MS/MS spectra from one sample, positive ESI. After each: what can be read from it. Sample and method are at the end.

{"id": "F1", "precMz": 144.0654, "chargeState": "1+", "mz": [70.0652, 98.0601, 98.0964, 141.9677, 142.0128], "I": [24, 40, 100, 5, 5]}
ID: The ion is C6H10NO3+. Some main peaks are unassigned, so the spectrum may be mixed. The spectrum may be mixed. Retention 16.9 min. Energy setting: 50.

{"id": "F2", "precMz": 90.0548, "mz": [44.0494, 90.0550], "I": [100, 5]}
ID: [M+H]+ of C3H7NO2; best candidate, uncertain: Alanine, CC(N)C(=O)O. Likely class: Carboxylic acids and derivatives. Retention 16.9 min. Energy setting: 50.
Structure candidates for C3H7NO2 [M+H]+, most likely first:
- Alanine, CC(N)C(=O)O 51%
- Sarcosine, CNCC(=O)O 13%
- none of these 36%
Peak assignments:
- m/z 44.0494 C2H6N+
- m/z 90.0550 C3H8NO2+ (precursor)

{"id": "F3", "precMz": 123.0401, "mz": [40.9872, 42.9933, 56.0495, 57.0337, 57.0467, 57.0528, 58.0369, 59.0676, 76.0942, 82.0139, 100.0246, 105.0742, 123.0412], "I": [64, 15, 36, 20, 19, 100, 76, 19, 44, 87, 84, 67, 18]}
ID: Reads as magnesium adduct ion (MgC4H7N2O+). The spectrum may be mixed. Retention 16.9 min. Energy setting: 50.

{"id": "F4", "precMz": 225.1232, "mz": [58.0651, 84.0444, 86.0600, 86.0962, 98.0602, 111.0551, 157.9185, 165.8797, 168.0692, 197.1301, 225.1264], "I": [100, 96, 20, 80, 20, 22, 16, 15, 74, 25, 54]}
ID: Fragments with one fitting formula: 111.0551 C5H7N2O+, 98.0602 C5H8NO+, 86.0962 C5H12N+, 86.0600 C4H8NO+, 84.0444 C4H6NO+, 58.0651 C3H8N+. Possible markers: 86.0962 (leucine or isoleucine immonium), 84.0444 (glutamate or glutamine fragment). No confident formula. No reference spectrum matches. The spectrum may be mixed. Retention 16.9 min. Energy setting: 50.

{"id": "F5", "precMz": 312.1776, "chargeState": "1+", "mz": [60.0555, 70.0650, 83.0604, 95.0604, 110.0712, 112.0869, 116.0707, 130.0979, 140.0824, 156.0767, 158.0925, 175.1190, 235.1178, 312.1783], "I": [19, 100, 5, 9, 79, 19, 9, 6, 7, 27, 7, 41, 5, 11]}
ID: [M+H]+ of C12H21N7O3; a weak lead is arginylhistidine, N=C(N)NCCCC(N)C(=O)NC(Cc1cnc[nH]1)C(=O)O or something close to it. Likely class: Carboxylic acids and derivatives. Retention 16.9 min. Energy setting: 50.
Structure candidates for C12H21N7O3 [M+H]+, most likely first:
- arginylhistidine, N=C(N)NCCCC(N)C(=O)NC(Cc1cnc[nH]1)C(=O)O 32%
- histidylarginine, NC(N)=NCCCC(NC(=O)C(N)Cc1cnc[nH]1)C(=O)O 5%
- none of these 63%
Peak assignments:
- m/z 70.0650 C4H8N+
- m/z 83.0604 C4H7N2+
- m/z 95.0604 C5H7N2+
- m/z 110.0712 C5H8N3+
- m/z 112.0869 C5H10N3+
- m/z 116.0707 C5H10NO2+
- m/z 130.0979 C5H12N3O+
- m/z 140.0824 C6H10N3O+
- m/z 156.0767 C6H10N3O2+
- m/z 158.0925 C6H12N3O2+
- m/z 175.1190 C6H15N4O2+
- m/z 312.1783 C12H22N7O3+ (precursor)

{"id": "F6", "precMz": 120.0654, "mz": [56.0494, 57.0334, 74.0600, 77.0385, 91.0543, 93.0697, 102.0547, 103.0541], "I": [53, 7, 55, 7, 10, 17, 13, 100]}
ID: The ion is C4H10NO3+. Retention 16.9 min. Energy setting: 50.

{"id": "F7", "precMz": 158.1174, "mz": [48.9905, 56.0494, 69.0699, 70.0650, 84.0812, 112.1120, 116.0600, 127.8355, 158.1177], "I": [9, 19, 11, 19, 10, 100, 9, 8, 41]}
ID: C8H16NO2+; most likely C8H15NO2 as [M+H]+. No structure assigned. Likely class: Carboxylic acids and derivatives. Retention 16.9 min. Energy setting: 50.
Structure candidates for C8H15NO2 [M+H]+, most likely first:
- 2-(ethenylamino)-4-methylpentanoic acid, C=CNC(CC(C)C)C(=O)O 18%
- 2-methyl-4-(2-methylpropyl)-1,3-oxazolidin-5-one, CC(C)CC1NC(C)OC1=O 9%
- 2-(pentylideneamino)propanoic acid, CCCCC=NC(C)C(=O)O 6%
- C=CNC(C(=O)O)C(C)CC (in silico) 5%
- none of these 62%
Peak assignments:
- m/z 56.0494 C3H6N+
- m/z 69.0699 C5H9+
- m/z 70.0650 C4H8N+
- m/z 84.0812 C5H10N+
- m/z 112.1120 C7H14N+
- m/z 158.1177 C8H16NO2+ (precursor)

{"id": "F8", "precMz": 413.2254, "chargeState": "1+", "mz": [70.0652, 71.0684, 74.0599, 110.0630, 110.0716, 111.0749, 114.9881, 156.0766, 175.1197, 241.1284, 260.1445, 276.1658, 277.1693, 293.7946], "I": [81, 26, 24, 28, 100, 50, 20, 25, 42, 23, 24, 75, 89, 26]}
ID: [M+H]+ of C16H28N8O5; a weak lead is CC(O)C(N)C(=O)NC(CCCN=C(N)N)C(=O)NC(Cc1cnc[nH]1)C(=O)O or something close to it. Likely class: Polypeptides. Retention 16.9 min. Energy setting: 50.
Structure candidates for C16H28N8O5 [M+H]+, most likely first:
- CC(O)C(N)C(=O)NC(CCCN=C(N)N)C(=O)NC(Cc1cnc[nH]1)C(=O)O 25%
- CC(O)C(NC(=O)C(N)CCCN=C(N)N)C(=O)NC(Cc1cnc[nH]1)C(=O)O 5%
- none of these 70%
Peak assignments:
- m/z 70.0652 C4H8N+
- m/z 74.0599 C3H8NO+
- m/z 110.0716 C5H8N3+
- m/z 156.0766 C6H10N3O2+
- m/z 175.1197 C6H15N4O2+
- m/z 276.1658 C10H22N5O4+

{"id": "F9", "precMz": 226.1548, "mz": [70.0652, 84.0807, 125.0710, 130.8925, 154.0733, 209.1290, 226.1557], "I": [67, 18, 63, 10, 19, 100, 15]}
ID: C11H20N3O2+; most likely C11H19N3O2 as [M+H]+. No structure assigned. Likely class: Carboxylic acids and derivatives. Retention 16.9 min. Energy setting: 50.
Structure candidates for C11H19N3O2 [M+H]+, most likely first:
- NCCCCC1NC(=O)C2CCCN2C1=O 30%
- none of these 70%
Peak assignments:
- m/z 70.0652 C4H8N+
- m/z 84.0807 C5H10N+
- m/z 125.0710 C6H9N2O+
- m/z 154.0733 C7H10N2O2+•
- m/z 209.1290 C11H17N2O2+
- m/z 226.1557 C11H20N3O2+ (precursor)

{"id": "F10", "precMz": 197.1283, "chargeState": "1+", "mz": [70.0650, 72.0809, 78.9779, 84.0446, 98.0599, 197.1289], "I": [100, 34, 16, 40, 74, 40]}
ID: C10H17N2O2+; most likely C10H16N2O2 as [M+H]+. No structure assigned. Retention 16.9 min. Energy setting: 50.
Structure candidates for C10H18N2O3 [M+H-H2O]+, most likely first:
- Valylproline, CC(C)C(N)C(=O)N1CCCC1C(=O)O 10%
- none of these 90%
Peak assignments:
- m/z 70.0650 C4H8N+
- m/z 72.0809 C4H10N+
- m/z 84.0446 C4H6NO+
- m/z 98.0599 C5H8NO+
- m/z 197.1289 C10H17N2O2+ (precursor)

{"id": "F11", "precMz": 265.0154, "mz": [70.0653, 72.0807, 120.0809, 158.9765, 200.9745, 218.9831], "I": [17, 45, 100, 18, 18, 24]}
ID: Likely inorganic or metal-containing ion. A better scan would help confirm this. Retention 16.9 min. Energy setting: 50.

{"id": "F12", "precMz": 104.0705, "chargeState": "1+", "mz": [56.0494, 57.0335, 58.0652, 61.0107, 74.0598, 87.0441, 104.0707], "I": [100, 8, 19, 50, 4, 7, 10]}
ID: C4H10NO2+; most likely C4H9NO2 as [M+H]+. No structure assigned. Retention 16.9 min. Energy setting: 50.
Structure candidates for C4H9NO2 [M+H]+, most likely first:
- (3-aminooxetan-3-yl)methanol, NC1(CO)COC1 11%
- none of these 89%
Peak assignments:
- m/z 56.0494 C3H6N+
- m/z 57.0335 C3H5O+
- m/z 58.0652 C3H8N+
- m/z 74.0598 C3H8NO+
- m/z 87.0441 C4H7O2+
- m/z 104.0707 C4H10NO2+ (precursor)

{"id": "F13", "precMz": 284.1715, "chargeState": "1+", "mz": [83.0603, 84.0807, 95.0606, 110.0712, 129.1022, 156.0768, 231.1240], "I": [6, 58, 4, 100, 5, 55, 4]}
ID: [M+H]+ of C12H21N5O3; probably lysylhistidine, NCCCCC(N)C(=O)NC(Cc1cnc[nH]1)C(=O)O or a near isomer. Likely class: Carboxylic acids and derivatives. Retention 16.9 min. Energy setting: 50.
Structure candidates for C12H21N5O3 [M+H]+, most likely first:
- lysylhistidine, NCCCCC(N)C(=O)NC(Cc1cnc[nH]1)C(=O)O 72%
- none of these 28%
Peak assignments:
- m/z 83.0603 C4H7N2+
- m/z 84.0807 C5H10N+
- m/z 95.0606 C5H7N2+
- m/z 110.0712 C5H8N3+
- m/z 129.1022 C6H13N2O+
- m/z 156.0768 C6H10N3O2+
- m/z 231.1240 C12H15N4O+

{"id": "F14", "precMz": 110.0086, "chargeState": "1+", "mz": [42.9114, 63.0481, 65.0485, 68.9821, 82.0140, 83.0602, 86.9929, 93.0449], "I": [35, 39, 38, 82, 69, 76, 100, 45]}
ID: Reads as magnesium adduct ion (MgC3H4NO2+). Retention 16.9 min. Energy setting: 50.

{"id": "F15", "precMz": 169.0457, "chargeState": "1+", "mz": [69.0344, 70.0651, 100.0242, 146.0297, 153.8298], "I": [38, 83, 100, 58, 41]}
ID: Reads as magnesium adduct ion (MgC5H9N2O3+). A better scan would help confirm this. Retention 16.9 min. Energy setting: 50.

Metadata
Organism or sample type: Escherichia coli
MS platform: Thermo Orbitrap Exploris 240
Time: 2 h
Dose: 4x MIC
Strain: clinical isolate
Material: culture supernatant
Title: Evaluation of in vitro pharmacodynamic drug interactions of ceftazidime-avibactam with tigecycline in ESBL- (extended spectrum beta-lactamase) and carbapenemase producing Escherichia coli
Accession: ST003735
